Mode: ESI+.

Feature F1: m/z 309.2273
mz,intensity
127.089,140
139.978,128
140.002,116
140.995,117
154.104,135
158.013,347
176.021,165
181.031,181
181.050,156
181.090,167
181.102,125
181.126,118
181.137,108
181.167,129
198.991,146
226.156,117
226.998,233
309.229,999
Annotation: No annotation. Elutes at 9.5 min.

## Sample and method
Run type: pooled QC
Project: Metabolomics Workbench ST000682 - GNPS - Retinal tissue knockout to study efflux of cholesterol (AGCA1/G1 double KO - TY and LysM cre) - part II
